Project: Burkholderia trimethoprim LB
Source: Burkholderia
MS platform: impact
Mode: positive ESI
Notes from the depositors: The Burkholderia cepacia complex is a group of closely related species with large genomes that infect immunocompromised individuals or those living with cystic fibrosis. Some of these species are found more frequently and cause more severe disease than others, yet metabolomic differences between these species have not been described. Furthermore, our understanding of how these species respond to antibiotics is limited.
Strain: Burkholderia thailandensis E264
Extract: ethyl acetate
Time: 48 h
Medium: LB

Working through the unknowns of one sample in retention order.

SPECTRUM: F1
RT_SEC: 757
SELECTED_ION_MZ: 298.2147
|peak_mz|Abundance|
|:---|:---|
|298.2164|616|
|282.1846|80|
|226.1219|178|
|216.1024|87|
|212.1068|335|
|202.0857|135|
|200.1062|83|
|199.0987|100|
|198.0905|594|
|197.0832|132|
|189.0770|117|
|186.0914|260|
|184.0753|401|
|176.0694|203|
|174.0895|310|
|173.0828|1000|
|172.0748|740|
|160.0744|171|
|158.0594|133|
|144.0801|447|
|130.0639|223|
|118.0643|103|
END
Tentative formulas, best first: C20H28NO+, score 0.84. Top candidate: [M+H]+ of C20H27NO. Under C20H28NO+: fragment formulas: 282.1846 C19H24NO+, 226.1219 C15H16NO+, 212.1068 C14H14NO+, 200.1062 C13H14NO+, 198.0905 C13H12NO+, 184.0753 C12H10NO+, 174.0895 C11H12NO+, 172.0748 C11H10NO+, 160.0744 C10H10NO+, 158.0594 C10H8NO+, 144.0801 C10H10N+, 130.0639 C9H8N+, 118.0643 C8H8N+. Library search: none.

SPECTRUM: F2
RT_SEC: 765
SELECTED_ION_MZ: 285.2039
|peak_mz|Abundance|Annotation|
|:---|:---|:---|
|285.2034|153|precursor|
|253.1789|93|C15H25O3+ (CH4O lost)|
|221.1526|32||
|198.0905|48||
|193.1578|43|C13H21O+ (C3H8O3 lost)|
|187.0970|22||
|186.0901|47||
|184.0746|54||
|175.1469|28||
|174.0866|54||
|173.0823|344||
|168.1454|134||
|167.1419|1000|C11H19O+|
|144.0797|50||
|123.0432|63|C7H7O2+|
|109.0638|29||
|97.1002|46|C7H13+|
|95.0843|23||
|95.0483|51|C6H7O+|
|83.0845|72|C6H11+|
|81.0688|27||
|69.0692|22||
END
Tentative composition C16H29O4+. (p = 0.70)

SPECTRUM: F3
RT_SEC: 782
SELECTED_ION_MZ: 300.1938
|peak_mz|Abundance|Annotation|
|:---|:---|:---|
|300.1948|1000|precursor|
|298.2152|149||
|254.1548|27||
|226.1214|32|C15H16NO+ (C4H10O lost)|
|212.1058|89|C14H14NO+ (C5H12O lost)|
|211.2050|26||
|202.0857|169|C12H12NO2+ (C7H14 lost)|
|199.0976|57|C13H13NO+•|
|198.0905|200|C13H12NO+|
|189.0773|31||
|186.0905|92|C12H12NO+|
|184.0745|84|C12H10NO+|
|176.0699|80|C10H10NO2+|
|174.0892|93||
|173.0825|346|C11H11NO+•|
|172.0748|170|C11H10NO+|
|160.0748|46|C10H10NO+|
|158.0582|24||
|144.0799|129|C10H10N+|
|130.0640|51|C9H8N+|
|118.0633|50||
|95.0843|30|C7H11+|
END
[M+H]+ of C19H25NO2; best candidate, uncertain: 1-hydroxy-3-methyl-2-[(E)-non-2-enyl]quinolin-4-one, CCCCCCC=CCc1c(C)c(=O)c2ccccc2n1O. Likely class: Quinolines and derivatives. (p = 0.56).
Possible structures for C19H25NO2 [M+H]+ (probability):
  1-hydroxy-3-methyl-2-[(E)-non-2-enyl]quinolin-4-one, CCCCCCC=CCc1c(C)c(=O)c2ccccc2n1O: 0.56
  none of these: 0.44

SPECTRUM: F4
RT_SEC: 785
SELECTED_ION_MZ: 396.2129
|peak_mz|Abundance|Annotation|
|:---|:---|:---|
|396.2133|1000|precursor|
|271.1521|47|C15H22NNaO2+•|
|261.1453|73|C14H22NaO3+|
|214.0462|276|C10H9NNaO3+|
END
Tentative composition C22H31NNaO4+. (p = 0.59)

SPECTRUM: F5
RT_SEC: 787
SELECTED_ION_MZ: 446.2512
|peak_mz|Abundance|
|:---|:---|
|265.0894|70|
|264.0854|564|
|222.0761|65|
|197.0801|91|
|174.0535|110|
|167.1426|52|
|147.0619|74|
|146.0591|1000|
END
Tentative formulas, best first: C25H36NO6+, score 0.82. Under C25H36NO6+: peaks explained: 264.0854 C13H14NO5+, 197.0801 C10H13O4+, 174.0535 C10H8NO2+, 167.1426 C11H19O+, 146.0591 C9H8NO+. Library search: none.

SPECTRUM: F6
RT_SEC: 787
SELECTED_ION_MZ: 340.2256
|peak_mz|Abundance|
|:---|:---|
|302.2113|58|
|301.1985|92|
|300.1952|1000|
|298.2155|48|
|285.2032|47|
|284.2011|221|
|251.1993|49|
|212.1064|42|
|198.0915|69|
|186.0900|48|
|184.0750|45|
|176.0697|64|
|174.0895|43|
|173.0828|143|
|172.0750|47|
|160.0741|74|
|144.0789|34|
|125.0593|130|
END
Tentative formulas, best first: C22H30NO2+, score 0.67. Top candidate: [M+H]+ of C22H29NO2. Under C22H30NO2+: fragment formulas: 300.1952 C19H26NO2+, 298.2155 C20H28NO+, 251.1993 C16H27O2+, 212.1064 C14H14NO+, 186.0900 C12H12NO+, 184.0750 C12H10NO+, 176.0697 C10H10NO2+, 174.0895 C11H12NO+, 172.0750 C11H10NO+, 160.0741 C10H10NO+, 125.0593 C7H9O2+. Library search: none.

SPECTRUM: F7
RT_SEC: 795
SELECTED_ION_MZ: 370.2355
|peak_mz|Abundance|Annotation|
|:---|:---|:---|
|370.2359|161|precursor|
|326.2101|37||
|285.2029|206||
|284.1999|1000|C19H26NO+ (C4H6O2 lost)|
|188.0702|150|C11H10NO2+|
|173.0825|82||
END
Tentative composition C23H32NO3+. Another ion of the same compound would help confirm this. (p = 0.65)

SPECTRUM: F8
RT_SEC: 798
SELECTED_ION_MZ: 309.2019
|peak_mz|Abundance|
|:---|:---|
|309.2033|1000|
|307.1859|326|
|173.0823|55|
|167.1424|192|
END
Tentative composition C16H30NaO4+.
